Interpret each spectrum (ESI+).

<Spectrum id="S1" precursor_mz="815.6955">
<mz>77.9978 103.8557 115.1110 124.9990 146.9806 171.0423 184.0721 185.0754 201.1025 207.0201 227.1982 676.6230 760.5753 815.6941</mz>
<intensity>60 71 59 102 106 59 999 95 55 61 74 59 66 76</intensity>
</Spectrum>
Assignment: C47H96N2O6P+; most likely C47H95N2O6P as [M+H]+. No structure assigned. (p = 0.76). Observed at 690 s.
Peak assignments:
  77.9978: C4NO+
  115.1110: C7H15O+
  171.0423: C4H12O5P+
  207.0201: C10H8O3P+
  815.6941: precursor

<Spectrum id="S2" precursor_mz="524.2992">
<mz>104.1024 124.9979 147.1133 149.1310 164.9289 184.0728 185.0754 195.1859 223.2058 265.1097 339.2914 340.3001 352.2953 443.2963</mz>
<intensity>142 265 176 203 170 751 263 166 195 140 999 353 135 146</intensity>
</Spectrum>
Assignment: Tentative composition C24H47NO9P+. This scan alone may not settle the call. Observed at 404 s.

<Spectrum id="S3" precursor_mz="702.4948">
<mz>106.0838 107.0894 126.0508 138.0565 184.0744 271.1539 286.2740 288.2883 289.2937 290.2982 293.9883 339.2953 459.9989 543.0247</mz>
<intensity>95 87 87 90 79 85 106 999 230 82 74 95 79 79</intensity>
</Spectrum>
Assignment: Tentative composition C41H68NO8+. (p = 0.53). Observed at 351 s.
Peak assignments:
  271.1539: C14H23O5+
  286.2740: C17H36NO2+
  288.2883: C17H38NO2+

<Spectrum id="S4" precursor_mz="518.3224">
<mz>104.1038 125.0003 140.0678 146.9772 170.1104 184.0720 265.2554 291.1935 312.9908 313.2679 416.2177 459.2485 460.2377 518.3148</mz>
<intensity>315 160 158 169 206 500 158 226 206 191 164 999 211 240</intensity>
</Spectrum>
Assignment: Probably LPC 16:0, C24H50NO7P, as [M+Na]+. This scan alone may not settle the call. (p = 0.86). Observed at 409 s.
Peak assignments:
  140.0678: C5H11NNaO2+
  416.2177: C18H36NNaO6P+
  459.2485: C21H41NaO7P+ (loss of C3H9N)

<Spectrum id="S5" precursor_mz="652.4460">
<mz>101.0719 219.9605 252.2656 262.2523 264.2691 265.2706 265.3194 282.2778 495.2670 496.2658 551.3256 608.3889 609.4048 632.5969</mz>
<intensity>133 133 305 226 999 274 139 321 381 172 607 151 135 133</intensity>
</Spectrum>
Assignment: Low-mass fragments fit 101.0719 C4H9N2O+. Observed at 724 s.

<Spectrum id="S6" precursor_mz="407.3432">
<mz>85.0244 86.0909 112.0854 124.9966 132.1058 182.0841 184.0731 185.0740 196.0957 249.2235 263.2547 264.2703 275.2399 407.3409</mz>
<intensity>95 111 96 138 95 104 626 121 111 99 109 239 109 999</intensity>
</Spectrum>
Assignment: Unknown. Observed at 542 s.

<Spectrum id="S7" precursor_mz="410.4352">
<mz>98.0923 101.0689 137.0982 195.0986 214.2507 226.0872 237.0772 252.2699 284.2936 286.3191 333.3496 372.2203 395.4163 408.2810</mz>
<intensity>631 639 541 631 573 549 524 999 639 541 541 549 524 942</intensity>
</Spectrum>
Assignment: Tentative composition C27H56NO+. Observed at 698 s.

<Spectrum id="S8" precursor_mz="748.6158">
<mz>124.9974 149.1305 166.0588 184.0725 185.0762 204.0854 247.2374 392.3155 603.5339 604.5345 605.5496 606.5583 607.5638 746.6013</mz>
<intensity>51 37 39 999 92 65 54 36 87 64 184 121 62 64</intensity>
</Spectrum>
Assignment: C42H87NO7P+; most likely C42H86NO7P as [M+H]+. No structure assigned. (p = 0.88). Observed at 552 s.
Peak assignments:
  603.5339: C39H71O4+
  605.5496: C39H73O4+
  606.5583: C35H77NO4P+
  607.5638: C39H75O4+

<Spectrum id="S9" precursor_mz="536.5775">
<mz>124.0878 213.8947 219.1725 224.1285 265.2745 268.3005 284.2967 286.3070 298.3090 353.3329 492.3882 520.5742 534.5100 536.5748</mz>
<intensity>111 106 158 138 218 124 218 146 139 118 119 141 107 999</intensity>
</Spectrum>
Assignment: Tentative composition C36H74NO+. This scan alone may not settle the call. Observed at 561 s.

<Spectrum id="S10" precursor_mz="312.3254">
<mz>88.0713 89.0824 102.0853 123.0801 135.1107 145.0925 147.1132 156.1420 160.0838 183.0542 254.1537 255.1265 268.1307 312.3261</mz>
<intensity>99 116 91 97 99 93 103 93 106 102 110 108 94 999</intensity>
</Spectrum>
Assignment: Tentative composition C20H42NO+. Observed at 600 s.

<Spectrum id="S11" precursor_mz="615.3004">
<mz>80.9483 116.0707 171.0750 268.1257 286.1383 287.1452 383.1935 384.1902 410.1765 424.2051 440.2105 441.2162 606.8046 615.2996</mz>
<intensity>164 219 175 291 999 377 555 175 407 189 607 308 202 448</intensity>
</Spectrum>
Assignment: Low-mass fragments fit 116.0707 C5H10NO2+. Observed at 180 s.

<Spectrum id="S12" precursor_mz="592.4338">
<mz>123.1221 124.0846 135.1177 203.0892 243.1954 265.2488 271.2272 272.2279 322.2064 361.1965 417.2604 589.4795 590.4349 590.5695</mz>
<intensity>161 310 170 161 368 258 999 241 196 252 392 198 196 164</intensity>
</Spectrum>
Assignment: Tentative composition C31H63NO7P+. Observed at 595 s.

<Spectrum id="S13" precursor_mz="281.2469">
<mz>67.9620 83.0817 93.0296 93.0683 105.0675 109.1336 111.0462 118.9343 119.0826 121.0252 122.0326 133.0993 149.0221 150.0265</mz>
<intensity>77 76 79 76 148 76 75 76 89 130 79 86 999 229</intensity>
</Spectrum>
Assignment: Tentative composition C18H33O2+. Much of the strong signal is not assigned to this ion. Observed at 431 s.

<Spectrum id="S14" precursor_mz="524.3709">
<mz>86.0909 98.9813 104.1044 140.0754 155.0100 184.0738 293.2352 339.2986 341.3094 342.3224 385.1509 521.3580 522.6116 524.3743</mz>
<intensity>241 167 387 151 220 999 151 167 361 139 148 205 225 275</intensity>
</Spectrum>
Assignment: The ion is C26H55NO7P+. Observed at 429 s.

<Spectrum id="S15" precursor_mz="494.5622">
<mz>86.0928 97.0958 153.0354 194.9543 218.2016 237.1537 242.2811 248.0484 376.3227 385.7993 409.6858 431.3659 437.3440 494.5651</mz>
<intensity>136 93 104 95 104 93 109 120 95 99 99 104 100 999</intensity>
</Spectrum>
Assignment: Tentative composition C34H72N+. This scan alone may not settle the call. Observed at 477 s.

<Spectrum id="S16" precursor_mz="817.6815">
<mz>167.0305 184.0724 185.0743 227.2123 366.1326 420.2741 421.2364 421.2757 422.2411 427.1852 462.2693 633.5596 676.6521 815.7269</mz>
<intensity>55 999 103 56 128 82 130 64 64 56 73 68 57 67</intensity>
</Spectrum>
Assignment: Tentatively the lipid PC O-38:2 (C46H90NO7P, [M+NH4]+). (p = 0.57). Observed at 429 s.
Peak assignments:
  227.2123: C13H27N2O+
  633.5596: C37H78O5P+

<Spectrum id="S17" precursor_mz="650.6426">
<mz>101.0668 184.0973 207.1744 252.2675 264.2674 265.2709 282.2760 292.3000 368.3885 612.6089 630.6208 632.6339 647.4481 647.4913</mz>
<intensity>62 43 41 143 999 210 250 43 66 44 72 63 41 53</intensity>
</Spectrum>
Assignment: C42H84NO3+; most likely C42H83NO3 as [M+H]+. No structure assigned. (p = 0.95). Observed at 610 s.
Peak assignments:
  207.1744: C14H23O+
  252.2675: C17H34N+
  264.2674: C18H34N+
  292.3000: C20H38N+
  368.3885: C24H50NO+
  632.6339: C42H82NO2+ (loss of H2O)

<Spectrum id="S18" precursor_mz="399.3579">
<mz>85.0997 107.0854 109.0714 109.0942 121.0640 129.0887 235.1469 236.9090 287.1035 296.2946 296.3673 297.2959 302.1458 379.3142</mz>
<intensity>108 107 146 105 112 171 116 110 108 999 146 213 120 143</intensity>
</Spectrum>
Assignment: C23H47N2O3+; most likely C23H46N2O3 as [M+H]+. No structure assigned. Much of the strong signal is not assigned to this ion. Observed at 411 s.

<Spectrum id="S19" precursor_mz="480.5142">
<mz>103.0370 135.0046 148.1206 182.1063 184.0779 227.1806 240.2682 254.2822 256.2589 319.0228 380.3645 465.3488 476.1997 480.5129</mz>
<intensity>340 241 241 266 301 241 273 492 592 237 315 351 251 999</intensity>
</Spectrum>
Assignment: Tentative composition C32H66NO+. This scan alone may not settle the call. Much of the strong signal is not assigned to this ion. Observed at 512 s.

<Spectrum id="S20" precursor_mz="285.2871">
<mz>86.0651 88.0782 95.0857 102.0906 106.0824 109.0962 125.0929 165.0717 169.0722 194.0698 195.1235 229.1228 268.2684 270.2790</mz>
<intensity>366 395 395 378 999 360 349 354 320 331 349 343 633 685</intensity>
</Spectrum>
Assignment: No confident match or formula. Observed at 339 s.

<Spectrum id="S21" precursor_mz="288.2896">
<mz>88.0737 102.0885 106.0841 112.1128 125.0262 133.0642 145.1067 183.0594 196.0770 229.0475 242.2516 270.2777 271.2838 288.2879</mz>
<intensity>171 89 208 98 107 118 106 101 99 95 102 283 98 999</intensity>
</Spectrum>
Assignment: The ion is C17H38NO2+. Observed at 314 s.

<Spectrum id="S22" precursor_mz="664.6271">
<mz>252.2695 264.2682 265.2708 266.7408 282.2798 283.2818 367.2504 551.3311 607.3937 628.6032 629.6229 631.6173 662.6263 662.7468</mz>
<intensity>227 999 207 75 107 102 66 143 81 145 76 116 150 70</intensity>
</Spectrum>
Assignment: Tentatively the lipid Cer 42:2;O3 (C42H81NO4, [M+H]+). (p = 0.57). Observed at 728 s.
Peak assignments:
  252.2695: C17H34N+
  264.2682: C18H34N+
  282.2798: C18H36NO+
  628.6032: C42H78NO2+ (loss of 2 H2O)

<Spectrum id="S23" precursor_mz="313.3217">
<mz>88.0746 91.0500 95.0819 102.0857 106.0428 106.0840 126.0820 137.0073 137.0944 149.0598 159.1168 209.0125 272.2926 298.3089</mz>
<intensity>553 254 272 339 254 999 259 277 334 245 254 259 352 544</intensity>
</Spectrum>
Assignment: Low-mass fragments fit 88.0746 C4H10NO+. Observed at 387 s.

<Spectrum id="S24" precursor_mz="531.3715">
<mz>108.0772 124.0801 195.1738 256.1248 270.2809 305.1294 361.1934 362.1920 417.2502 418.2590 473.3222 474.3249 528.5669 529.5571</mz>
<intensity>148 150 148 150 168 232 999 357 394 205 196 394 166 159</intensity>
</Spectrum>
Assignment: No confident match or formula. Observed at 596 s.

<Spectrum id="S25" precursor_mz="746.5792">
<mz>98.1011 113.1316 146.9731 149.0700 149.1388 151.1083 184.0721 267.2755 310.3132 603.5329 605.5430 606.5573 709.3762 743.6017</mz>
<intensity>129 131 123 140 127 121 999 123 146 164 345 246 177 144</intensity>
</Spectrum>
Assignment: Low-mass fragments fit 149.1388 C5H17N4O+, 113.1316 C8H17+. Observed at 704 s.

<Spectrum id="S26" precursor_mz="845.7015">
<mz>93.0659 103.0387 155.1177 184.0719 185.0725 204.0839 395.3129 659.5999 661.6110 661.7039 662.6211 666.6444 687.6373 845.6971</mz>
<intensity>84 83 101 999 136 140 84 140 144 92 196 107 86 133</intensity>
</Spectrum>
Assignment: Low-mass fragments fit 103.0387 C4H7O3+. Observed at 478 s.

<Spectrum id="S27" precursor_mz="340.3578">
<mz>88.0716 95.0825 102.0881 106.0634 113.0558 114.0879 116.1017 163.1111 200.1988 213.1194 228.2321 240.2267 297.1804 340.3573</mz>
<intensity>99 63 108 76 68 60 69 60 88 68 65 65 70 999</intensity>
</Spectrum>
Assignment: Tentative composition C22H46NO+. This scan alone may not settle the call. Observed at 653 s.

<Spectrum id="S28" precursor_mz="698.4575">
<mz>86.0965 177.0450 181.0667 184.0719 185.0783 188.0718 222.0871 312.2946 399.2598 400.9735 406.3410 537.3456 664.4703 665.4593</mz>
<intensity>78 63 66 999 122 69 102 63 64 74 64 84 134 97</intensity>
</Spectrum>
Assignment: Losses from the precursor: H2S to 664.4703. Low-mass fragments fit 86.0965 C5H12N+. Observed at 464 s.

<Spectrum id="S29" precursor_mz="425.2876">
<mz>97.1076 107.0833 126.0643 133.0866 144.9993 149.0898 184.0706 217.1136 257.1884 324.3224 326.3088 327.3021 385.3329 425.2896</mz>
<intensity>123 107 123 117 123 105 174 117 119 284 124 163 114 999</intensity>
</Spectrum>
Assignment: Low-mass fragments fit 133.0866 C6H13O3+. Observed at 523 s.

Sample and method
Source given for the study: Pseudomonas aeruginosa group
Acquired on: maXis
Material: sputum culture in artificial CF medium
Setting: pH 5
Health: cystic fibrosis
Dataset: WinCF pH Experiments
